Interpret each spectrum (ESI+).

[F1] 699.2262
106.0657	100	C7H8N+
107.0689	10
131.0514	6
160.0411	22
163.0850	10	C7H9N5+•
174.0540	25
177.0538	14	C10H9O3+
189.0675	12
191.0798	16
192.0478	19	C10H10NOS+
201.0657	26
207.0651	8
259.0725	34
279.1104	9
307.1074	10
324.1286	12
333.0883	56
334.0923	13
350.1159	26
353.1547	8
381.1538	12
540.1787	10
Interpretation: Likely CC1(C)SC(C(NC(=O)C(N)c2ccccc2)C(=O)NC(C(=O)NC2C(=O)N3C2SC(C)(C)C3C(=O)O)c2ccccc2)NC1C(=O)O or a close isomer (C32H38N6O8S2, [M+H]+). Class: Peptidomimetics. Observed at 270 s.
Possible structures for C32H38N6O8S2 [M+H]+ (probability): CC1(C)SC(C(NC(=O)C(N)c2ccccc2)C(=O)NC(C(=O)NC2C(=O)N3C2SC(C)(C)C3C(=O)O)c2ccccc2)NC1C(=O)O 75%; other 25%

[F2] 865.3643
145.0226	10
147.0417	7
177.0543	100	C10H9O3+
178.0580	13
207.0656	24	C11H11O4+
229.1257	9
248.1209	9
263.1325	9
265.1530	17
309.0710	19
337.2590	10	C17H37O6+
385.1346	7	C14H25O12+
387.1351	8
397.1372	8
397.1782	16	C27H25O3+
425.1667	36	C17H29O12+
462.2650	26
463.2772	9
538.2757	13	C28H42O10+•
573.2400	7	C23H41O16+
601.2133	22	C27H37O15+
602.2213	16	C27H38O15+•
Interpretation: Tentative composition C46H57O16+. This scan alone may not settle the call. Observed at 272 s.

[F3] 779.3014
145.0084	4
145.0285	11	C9H5O2+
177.0547	100	C10H9O3+
178.0534	6
207.0664	4
263.1375	3
265.1559	33	C14H21N2O3+
266.1613	3
291.1316	9
302.1010	4
321.0996	4
337.2520	4	C24H33O+
339.1037	5
441.2043	12
462.2588	4
480.2760	3
538.2682	3
554.2227	4
Interpretation: C40H47N2O14+; most likely C40H46N2O14 as [M+H]+. No structure assigned. Class: Cinnamic acids and derivatives. Observed at 274 s.

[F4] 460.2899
84.0436	34	C4H6NO+
102.0551	19	C4H8NO2+
116.0722	4
120.0855	4
130.0496	100	C5H8NO3+
131.0500	6
148.0609	50	C5H10NO4+
149.0644	6
151.1163	4
195.0926	3
213.1253	4
228.0481	5
263.0754	3
270.1765	5
277.2180	7
278.1771	3
Interpretation: C23H42NO8+; most likely C23H41NO8 as [M+H]+. No structure assigned. Class: Carboxylic acids and derivatives. Observed at 284 s.

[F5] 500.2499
93.0727	6
95.0859	6	C7H11+
105.0698	7	C8H9+
115.1085	4
141.0170	13
147.0414	6
151.0756	100	C9H11O2+
151.1155	8
152.0794	8
161.0991	4
161.1327	5	C12H17+
165.1294	5
175.0792	11
177.0535	8	C10H9O3+
185.1255	4
191.1076	25	C12H15O2+
261.1810	5
271.1682	7	C18H23O2+
272.1753	4
275.2046	5
289.1839	5
337.2464	6
Interpretation: Tentative composition C24H38NO10+. Observed at 287 s.

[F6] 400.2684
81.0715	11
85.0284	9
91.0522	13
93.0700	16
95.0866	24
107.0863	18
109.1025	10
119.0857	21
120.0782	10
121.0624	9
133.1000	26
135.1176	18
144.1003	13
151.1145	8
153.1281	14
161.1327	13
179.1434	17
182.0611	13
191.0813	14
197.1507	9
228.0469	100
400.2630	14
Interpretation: Tentative composition C21H38NO6+. Observed at 287 s.

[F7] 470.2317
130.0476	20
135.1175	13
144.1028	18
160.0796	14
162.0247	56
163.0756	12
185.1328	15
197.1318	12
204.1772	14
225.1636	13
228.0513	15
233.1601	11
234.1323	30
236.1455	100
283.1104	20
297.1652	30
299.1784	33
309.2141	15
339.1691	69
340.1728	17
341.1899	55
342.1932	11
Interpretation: Neutral losses: C5H7NO3 to 341.1899. By mass alone: 144.1028 C7H14NO2+, 135.1175 C10H15+. Observed at 288 s.

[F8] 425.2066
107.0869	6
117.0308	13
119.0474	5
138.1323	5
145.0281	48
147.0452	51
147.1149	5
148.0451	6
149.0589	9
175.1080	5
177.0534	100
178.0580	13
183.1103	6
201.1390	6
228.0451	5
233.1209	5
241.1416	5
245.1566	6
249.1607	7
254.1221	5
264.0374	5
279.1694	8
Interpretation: C24H29N2O5+; most likely C24H28N2O5 as [M+H]+. No structure assigned. Observed at 271 s.

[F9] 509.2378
85.0277	19	C4H5O2+
121.0656	72	C8H9O+
123.0814	38	C8H11O+
135.1180	19
141.0189	18	C6H5O4+
145.1006	18	C11H13+
147.1168	41	C11H15+
171.1165	25	C13H15+
173.0952	18	C12H13O+
173.1316	29	C13H17+
175.1133	17
185.1304	19
211.1512	16
227.1455	25
251.1794	23	C19H23+
269.1910	100	C19H25O+
270.1932	28
271.1646	18
279.1748	20	C20H23O+
287.1999	15	C19H27O2+
297.1840	46	C20H25O2+
315.1953	56	C20H27O3+
Interpretation: C26H37O10+; most likely C26H36O10 as [M+H]+. No structure assigned. Observed at 270 s.

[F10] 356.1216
106.0646	32	C7H8N+
110.0736	8
114.0348	44
137.0574	6	C6H8F3+
146.0628	12
153.0586	6
154.0296	11
159.0954	5
160.0409	100	C6H7FNO3+
173.0710	16
174.0562	18	C7H9FNO3+
191.0821	5
194.1007	5
201.0623	15	C9H8F3N2+
202.0725	6
213.0596	13
251.1133	5
251.1576	8
257.0816	6
279.0656	6
307.1078	7
324.1389	7
Interpretation: Tentative composition C16H17F3N3O3+. Observed at 276 s.

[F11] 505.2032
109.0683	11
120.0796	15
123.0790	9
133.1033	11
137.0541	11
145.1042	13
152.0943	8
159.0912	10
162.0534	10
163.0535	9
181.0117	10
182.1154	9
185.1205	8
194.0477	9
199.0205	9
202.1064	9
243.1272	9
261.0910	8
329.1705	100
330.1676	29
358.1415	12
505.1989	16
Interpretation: Neutral losses: C6H8O6 to 329.1705. By mass alone: 159.0912 C10H11N2+. Observed at 287 s.

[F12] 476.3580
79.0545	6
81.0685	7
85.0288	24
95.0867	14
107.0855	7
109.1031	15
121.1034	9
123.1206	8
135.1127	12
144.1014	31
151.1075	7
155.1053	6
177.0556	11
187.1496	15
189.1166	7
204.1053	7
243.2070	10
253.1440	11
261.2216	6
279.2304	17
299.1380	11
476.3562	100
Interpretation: Tentative composition C25H50NO7+. This scan alone may not settle the call. Observed at 269 s.

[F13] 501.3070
86.0961	6	C5H12N+
98.0967	18	C6H12N+
116.0690	19
121.1012	6	C9H13+
126.0216	12
132.0804	16	C9H10N+
134.0961	27	C9H12N+
135.1144	9
145.0305	6
145.1035	6
173.1351	5
175.1540	6
199.1488	5	C15H19+
208.0661	8
213.1665	7
217.1709	55	C14H21N2+
218.1707	9
229.1515	9
245.1660	100	C15H21N2O+
246.1727	13	C15H22N2O+•
273.1595	22	C16H21N2O2+
274.1645	9
Interpretation: C27H41N4O5+; most likely C27H40N4O5 as [M+H]+. No structure assigned. This scan alone may not settle the call. Observed at 271 s.

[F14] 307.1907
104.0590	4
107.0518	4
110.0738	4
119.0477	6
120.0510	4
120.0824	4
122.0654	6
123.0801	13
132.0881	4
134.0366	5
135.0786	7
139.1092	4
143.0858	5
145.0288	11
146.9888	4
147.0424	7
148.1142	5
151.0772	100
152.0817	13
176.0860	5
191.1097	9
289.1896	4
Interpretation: Ion formula C18H27O4+; adduct and structure open. This scan alone may not settle the call. Much of the strong signal is not assigned to this ion. Observed at 285 s.

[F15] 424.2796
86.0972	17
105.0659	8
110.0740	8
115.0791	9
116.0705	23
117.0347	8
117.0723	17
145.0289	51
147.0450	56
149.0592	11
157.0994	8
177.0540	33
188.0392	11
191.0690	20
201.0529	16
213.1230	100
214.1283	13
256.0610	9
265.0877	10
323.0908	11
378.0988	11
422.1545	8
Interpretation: By mass alone: 116.0705 C5H10NO2+, 105.0659 C3H9N2O2+, 86.0972 C5H12N+. Commonly read as 86.0972 (leucine or isoleucine immonium), though other structures fit. Observed at 278 s.

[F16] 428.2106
107.0773	6
110.0714	8
114.0397	15
120.0796	8
121.0635	9
124.0709	6
137.0945	22
145.0273	10
147.1165	14	C11H15+
151.1146	6
164.0843	10
165.0902	100	C10H13O2+
166.1039	10
170.0496	6
177.0592	7
181.1370	6
188.0284	7
189.0999	6
191.0931	6
213.1253	8
271.1665	6
292.0689	6
Interpretation: Tentative composition C21H34NO6S+. This scan alone may not settle the call. Observed at 273 s.

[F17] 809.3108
145.0281	5	C9H5O2+
175.0361	9
177.0552	100	C10H9O3+
178.0608	10
207.0660	99	C11H11O4+
208.0677	23
265.1563	56	C14H21N2O3+
266.1577	7
291.1365	15	C20H19O2+
351.1067	5	C17H19O8+
369.1169	10	C17H21O9+
387.1387	3
441.2047	36
442.2083	9
443.2021	3
462.2654	5	C29H36NO4+
633.2723	21
634.2648	6	C35H40NO10+
809.3126	5	C41H49N2O15+ precursor
Interpretation: Tentative composition C41H49N2O15+. Observed at 271 s.

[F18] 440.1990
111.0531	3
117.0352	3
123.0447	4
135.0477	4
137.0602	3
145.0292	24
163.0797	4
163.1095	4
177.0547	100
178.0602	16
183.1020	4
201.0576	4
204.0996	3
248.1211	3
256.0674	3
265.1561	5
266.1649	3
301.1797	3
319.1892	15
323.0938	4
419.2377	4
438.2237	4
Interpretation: Ranked ion formulas (unconfirmed): C24H30N3O3S+, score 0.18. Observed at 283 s.

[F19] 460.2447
86.0948	8
102.0565	14
103.0539	15	C8H7+
115.0894	7
116.0702	32	C5H10NO2+
120.0805	100	C8H10N+
121.0815	11
130.0507	10	C5H8NO3+
133.1040	7
146.0618	7
148.0590	12
158.1082	11	C12H14+•
170.1169	33	C9H16NO2+
184.0685	7
189.1713	7
198.1115	8	C10H16NO3+
209.1051	7
227.1851	7
265.0990	7
294.2500	10
302.1300	8
395.2110	12
Interpretation: C24H34N3O6+; most likely C24H33N3O6 as [M+H]+. No structure assigned. Class: Carboxylic acids and derivatives. This scan alone may not settle the call. Observed at 267 s.

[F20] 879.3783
145.0291	6	C9H5O2+
177.0548	100	C10H9O3+
178.0588	10
248.1292	5	C14H18NO3+
265.1552	5	C14H21N2O3+
323.0909	21
324.0937	5
341.1112	3
411.1917	17	C23H27N2O5+
412.1948	4
437.1706	3
439.1864	47	C24H27N2O6+
440.1896	11
587.2388	8	C33H35N2O8+
588.2412	5
615.2355	43
616.2362	16
Interpretation: C48H55N4O12+; most likely C48H54N4O12 as [M+H]+. No structure assigned. Observed at 280 s.

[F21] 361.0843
182.0588	16
194.0602	8	C13H8NO+
228.0476	100	C13H10NOS+
229.0505	19
230.0430	4
Interpretation: C17H17N2O5S+; most likely C17H16N2O5S as [M+H]+. No structure assigned. Observed at 277 s.

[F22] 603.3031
111.0757	6
116.0718	31
120.0810	18	C8H10N+
123.1156	6
145.0298	5
147.0433	5	C9H7O2+
177.0565	12	C13H7N+•
184.0611	8	C8H10NO4+
200.0900	22	C7H12N4O3+•
202.1440	5	C10H20NO3+
204.1032	8
227.0997	28
228.0843	20
228.1067	8	C7H18NO7+
251.1328	6
263.1358	27	C9H19N4O5+
266.1619	6
313.1752	100	C15H25N2O5+
314.1828	15
341.1721	31	C16H25N2O6+
454.2372	9
480.3138	6
Interpretation: C30H43N4O9+; most likely C30H42N4O9 as [M+H]+. No structure assigned. This scan alone may not settle the call. Observed at 273 s.

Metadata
Source: Mus musculus
Acquired on: maXis
Preparation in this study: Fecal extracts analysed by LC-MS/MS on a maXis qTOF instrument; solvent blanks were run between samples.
Time: week 2, t=0
Method: maXis qTOF, LC-MS/MS
Material: feces
Treatment: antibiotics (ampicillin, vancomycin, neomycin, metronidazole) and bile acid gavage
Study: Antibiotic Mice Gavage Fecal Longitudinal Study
